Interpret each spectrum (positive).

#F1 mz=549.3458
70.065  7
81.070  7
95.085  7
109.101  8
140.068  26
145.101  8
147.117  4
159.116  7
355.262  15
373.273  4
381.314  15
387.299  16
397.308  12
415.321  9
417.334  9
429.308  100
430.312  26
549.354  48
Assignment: Small ions: 159.116 C12H15+, 145.101 C11H13+, 109.101 C8H13+, 95.085 C7H11+, 81.070 C6H9+, 70.065 C4H8N+. No confident formula. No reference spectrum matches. Elutes at 246 s.

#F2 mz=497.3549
70.065  16 C4H8N+
72.081  21 C4H10N+
81.070  8 C6H9+
93.070  7 C7H9+
95.086  10 C7H11+
105.070  8 C8H9+
107.085  8 C8H11+
109.101  8 C8H13+
118.086  12 C5H12NO2+
119.086  12 C9H11+
133.101  10 C10H13+
149.096  9 C10H13O+
150.091  67 C9H12NO+
175.148  13 C13H19+
330.279  13 C22H36NO+ (C5H13NO5 lost)
425.316  100 C27H41N2O2+ (H8O4 lost)
426.319  37
479.348  20 C27H47N2O5+ (H2O lost)
Assignment: Ion formula probably C27H49N2O6+. Elutes at 252 s.

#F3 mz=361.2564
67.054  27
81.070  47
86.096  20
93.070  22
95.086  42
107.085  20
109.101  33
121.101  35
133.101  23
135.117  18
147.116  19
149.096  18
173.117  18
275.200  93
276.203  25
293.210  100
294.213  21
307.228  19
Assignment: Small ions: 147.116 C11H15+, 135.117 C10H15+, 133.101 C10H13+, 121.101 C9H13+, 109.101 C8H13+, 107.085 C8H11+, 95.086 C7H11+, 93.070 C7H9+, 86.096 C5H12N+, 81.070 C6H9+, 67.054 C5H7+. No confident formula. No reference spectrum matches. Elutes at 258 s.

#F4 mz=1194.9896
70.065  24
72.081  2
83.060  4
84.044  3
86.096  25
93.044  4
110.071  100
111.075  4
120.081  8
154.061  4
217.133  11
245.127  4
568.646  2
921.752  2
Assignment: Small ions: 86.096 C5H12N+, 70.065 C4H8N+. No confident formula. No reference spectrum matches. Elutes at 247 s.

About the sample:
Source: Mus musculus
Mass spectrometer: Q Exactive
Run details: material: feces; strain: C57BL/6N; method: C18 UHPLC, Q Exactive, positive mode
Study: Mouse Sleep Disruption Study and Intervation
